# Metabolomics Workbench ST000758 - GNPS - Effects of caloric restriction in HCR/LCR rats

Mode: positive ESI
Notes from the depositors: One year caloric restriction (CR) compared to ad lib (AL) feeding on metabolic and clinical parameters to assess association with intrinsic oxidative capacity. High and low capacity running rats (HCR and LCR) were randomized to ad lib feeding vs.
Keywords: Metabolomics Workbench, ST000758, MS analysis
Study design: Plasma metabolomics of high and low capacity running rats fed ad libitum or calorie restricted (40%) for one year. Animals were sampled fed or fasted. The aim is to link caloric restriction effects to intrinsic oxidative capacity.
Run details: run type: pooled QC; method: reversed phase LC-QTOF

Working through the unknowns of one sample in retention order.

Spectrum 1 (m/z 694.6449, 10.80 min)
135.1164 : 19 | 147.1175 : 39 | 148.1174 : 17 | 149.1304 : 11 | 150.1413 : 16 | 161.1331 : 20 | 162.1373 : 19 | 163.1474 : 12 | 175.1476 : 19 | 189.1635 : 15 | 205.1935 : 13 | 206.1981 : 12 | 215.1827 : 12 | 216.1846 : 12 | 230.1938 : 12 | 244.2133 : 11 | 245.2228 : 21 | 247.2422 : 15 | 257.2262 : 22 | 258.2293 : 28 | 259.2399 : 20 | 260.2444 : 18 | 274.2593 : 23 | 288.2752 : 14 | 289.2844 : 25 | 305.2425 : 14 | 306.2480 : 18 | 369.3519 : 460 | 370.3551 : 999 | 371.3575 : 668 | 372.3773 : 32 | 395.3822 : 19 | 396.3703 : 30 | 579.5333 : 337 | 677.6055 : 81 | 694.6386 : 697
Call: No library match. Formula candidates: C42H84N3O4+ 0.37.

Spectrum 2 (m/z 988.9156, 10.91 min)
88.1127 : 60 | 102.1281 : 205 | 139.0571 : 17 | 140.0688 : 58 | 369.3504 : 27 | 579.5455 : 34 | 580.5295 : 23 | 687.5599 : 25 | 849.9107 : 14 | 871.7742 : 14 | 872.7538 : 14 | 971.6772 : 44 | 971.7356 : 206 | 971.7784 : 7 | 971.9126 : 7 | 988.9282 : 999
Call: Ion formula probably C63H120NO6+. What was isolated is the M+2 isotope of that ion.

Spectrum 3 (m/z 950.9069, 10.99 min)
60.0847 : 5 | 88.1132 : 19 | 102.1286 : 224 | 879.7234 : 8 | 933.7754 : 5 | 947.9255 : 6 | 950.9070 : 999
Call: Ion formula probably C60H120NO6+. (p = 0.82)

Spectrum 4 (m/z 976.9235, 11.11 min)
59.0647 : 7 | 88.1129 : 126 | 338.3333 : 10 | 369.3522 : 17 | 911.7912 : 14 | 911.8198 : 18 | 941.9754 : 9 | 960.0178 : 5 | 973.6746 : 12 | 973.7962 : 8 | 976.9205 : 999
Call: Ion formula probably C62H122NO6+. (p = 0.61)

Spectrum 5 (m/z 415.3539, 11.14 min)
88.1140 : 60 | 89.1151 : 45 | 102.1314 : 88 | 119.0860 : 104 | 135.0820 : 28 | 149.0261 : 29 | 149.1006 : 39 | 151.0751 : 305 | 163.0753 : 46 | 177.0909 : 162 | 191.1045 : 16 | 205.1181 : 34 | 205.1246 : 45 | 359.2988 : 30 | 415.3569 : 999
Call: The ion is C28H47O2+. This scan alone may not settle the call. (p = 0.93).
Possible structures for C28H46O2 [M+H]+ (probability): CC(C)=CCCC(C)CCCC(C)CCCC1(C)CCc2cc(O)c(C)c(C)c2O1 (13%); CC(=CCCC(C)CCCC1(C)CCc2c(C)c(O)cc(C)c2O1)CCCC(C)C (7%); CC(=CCC1=CC(=O)C(C)=C(C)C1=O)CCCC(C)CCCC(C)CCCC(C)C (5%); not listed (75%)

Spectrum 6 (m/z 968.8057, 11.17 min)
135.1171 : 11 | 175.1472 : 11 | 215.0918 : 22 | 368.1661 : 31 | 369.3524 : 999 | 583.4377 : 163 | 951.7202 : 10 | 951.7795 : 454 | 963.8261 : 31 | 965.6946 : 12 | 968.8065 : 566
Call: Ion formula probably C64H106NO5+. (p = 0.56)

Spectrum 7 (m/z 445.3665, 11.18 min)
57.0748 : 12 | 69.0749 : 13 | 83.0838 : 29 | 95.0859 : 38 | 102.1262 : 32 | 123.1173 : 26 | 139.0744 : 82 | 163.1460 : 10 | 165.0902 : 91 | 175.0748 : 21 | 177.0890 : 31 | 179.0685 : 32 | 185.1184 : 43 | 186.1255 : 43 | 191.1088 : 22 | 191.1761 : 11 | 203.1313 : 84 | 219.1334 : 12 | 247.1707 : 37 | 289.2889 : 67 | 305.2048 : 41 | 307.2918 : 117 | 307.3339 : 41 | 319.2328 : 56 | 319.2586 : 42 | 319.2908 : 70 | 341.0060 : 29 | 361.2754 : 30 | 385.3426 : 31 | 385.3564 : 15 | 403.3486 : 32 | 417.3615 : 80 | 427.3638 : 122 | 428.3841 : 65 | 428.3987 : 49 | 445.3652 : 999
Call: Ion formula probably C29H49O3+.

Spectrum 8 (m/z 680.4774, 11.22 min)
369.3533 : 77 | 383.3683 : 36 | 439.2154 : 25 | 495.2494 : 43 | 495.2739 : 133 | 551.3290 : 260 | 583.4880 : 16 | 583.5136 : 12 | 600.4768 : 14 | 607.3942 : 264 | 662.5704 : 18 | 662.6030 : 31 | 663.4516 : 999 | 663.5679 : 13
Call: [M+NH4]+ of C42H63O4P; probably Tris(2,4-di-tert-butylphenyl)phosphate, CC(C)(C)c1ccc(OP(=O)(Oc2ccc(C(C)(C)C)cc2C(C)(C)C)Oc2ccc(C(C)(C)C)cc2C(C)(C)C)c(C(C)(C)C)c1 or a near isomer. Class: Organic phosphoric acids and derivatives. (p = 0.74).
Possible structures for C42H63O4P [M+NH4]+ (probability): Tris(2,4-di-tert-butylphenyl)phosphate, CC(C)(C)c1ccc(OP(=O)(Oc2ccc(C(C)(C)C)cc2C(C)(C)C)Oc2ccc(C(C)(C)C)cc2C(C)(C)C)c(C(C)(C)C)c1 (36%); not listed (64%)

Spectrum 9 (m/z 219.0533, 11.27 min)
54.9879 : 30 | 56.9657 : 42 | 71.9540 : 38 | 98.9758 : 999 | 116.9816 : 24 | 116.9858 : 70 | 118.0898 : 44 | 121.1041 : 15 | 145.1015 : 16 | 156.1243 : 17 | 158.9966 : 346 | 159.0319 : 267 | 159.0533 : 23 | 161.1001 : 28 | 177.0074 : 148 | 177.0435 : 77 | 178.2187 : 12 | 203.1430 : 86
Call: Reads as metal adduct ion. (p = 0.60)

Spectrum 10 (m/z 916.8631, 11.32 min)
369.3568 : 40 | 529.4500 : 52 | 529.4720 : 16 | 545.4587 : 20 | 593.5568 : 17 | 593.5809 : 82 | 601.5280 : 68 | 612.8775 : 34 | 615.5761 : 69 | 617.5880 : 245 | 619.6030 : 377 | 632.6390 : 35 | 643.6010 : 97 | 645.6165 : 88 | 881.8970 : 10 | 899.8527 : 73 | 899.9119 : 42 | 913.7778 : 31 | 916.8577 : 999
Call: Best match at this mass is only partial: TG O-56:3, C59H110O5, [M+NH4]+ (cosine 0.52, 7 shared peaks). No formula scored well.

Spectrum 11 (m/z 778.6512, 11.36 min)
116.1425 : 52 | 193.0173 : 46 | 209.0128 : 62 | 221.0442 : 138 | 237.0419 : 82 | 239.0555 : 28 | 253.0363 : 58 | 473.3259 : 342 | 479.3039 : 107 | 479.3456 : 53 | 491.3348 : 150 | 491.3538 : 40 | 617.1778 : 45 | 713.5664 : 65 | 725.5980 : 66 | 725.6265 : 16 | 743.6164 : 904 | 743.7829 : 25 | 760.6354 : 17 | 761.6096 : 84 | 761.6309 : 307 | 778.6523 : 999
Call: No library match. No formula scored well. Neutral losses: NH3 to 761.6309, H2O + NH3 to 743.6164. By mass alone: 116.1425 C7H18N+.

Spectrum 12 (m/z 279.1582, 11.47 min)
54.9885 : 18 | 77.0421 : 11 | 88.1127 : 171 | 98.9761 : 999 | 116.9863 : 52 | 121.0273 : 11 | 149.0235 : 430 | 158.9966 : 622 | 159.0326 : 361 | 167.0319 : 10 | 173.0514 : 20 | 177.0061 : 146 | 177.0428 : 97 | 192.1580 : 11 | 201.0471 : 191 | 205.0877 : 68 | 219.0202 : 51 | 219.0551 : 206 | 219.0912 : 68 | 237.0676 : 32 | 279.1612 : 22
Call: Probably not a sample metabolite as such: calcium adduct ion, CaC10H27N2O4+. (p = 0.73)

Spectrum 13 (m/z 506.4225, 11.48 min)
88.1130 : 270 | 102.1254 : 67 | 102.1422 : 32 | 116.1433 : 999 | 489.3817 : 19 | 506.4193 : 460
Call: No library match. Formula candidates: C31H56NO4+ 0.20. By mass alone: 116.1433 C7H18N+, 88.1130 C5H14N+.

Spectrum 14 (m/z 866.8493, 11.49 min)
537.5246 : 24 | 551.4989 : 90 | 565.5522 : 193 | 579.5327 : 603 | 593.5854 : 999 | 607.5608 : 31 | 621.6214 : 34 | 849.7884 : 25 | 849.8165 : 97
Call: Ion formula probably C55H112NO5+.

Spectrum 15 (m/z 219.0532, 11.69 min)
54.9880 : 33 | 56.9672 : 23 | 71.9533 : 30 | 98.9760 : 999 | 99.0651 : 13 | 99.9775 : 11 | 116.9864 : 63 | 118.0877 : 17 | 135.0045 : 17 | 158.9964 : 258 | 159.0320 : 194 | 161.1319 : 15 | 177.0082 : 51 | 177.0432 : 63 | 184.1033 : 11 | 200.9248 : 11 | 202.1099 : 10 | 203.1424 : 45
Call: Reads as metal adduct ion. (p = 0.60)

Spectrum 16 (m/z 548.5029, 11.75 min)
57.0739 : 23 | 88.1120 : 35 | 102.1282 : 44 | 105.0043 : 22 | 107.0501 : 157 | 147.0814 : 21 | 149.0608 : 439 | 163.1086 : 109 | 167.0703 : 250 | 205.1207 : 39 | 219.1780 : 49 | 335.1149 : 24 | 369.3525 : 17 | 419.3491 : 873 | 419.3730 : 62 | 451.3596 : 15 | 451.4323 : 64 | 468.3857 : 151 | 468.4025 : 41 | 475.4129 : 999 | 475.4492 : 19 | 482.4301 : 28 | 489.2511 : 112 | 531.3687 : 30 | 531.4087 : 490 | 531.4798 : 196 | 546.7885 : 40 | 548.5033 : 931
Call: [M+NH4]+ of C35H62O3; a weak lead is Irganox 1076, CCCCCCCCCCCCCCCCCCOC(=O)CCc1cc(C(C)(C)C)c(O)c(C(C)(C)C)c1 or something close to it. Class: Fatty Acyls. This scan alone may not settle the call. (p = 0.50).
Possible structures for C35H62O3 [M+NH4]+ (probability): Irganox 1076, CCCCCCCCCCCCCCCCCCOC(=O)CCc1cc(C(C)(C)C)c(O)c(C(C)(C)C)c1 (50%); octadecyl 3-(2,3-ditert-butyl-4-hydroxyphenyl)propanoate, CCCCCCCCCCCCCCCCCCOC(=O)CCc1ccc(O)c(C(C)(C)C)c1C(C)(C)C (5%); CC(C)CCCCCCCCCCCCCCCOC(=O)CCc1cc(C(C)(C)C)c(O)c(C(C)(C)C)c1 (5%); octadecyl 3-(2,6-ditert-butyl-4-hydroxyphenyl)propanoate, CCCCCCCCCCCCCCCCCCOC(=O)CCc1c(C(C)(C)C)cc(O)cc1C(C)(C)C (4%); octadecyl 3-(2,5-ditert-butyl-4-hydroxyphenyl)propanoate, CCCCCCCCCCCCCCCCCCOC(=O)CCc1cc(C(C)(C)C)c(O)cc1C(C)(C)C (4%); not listed (32%)
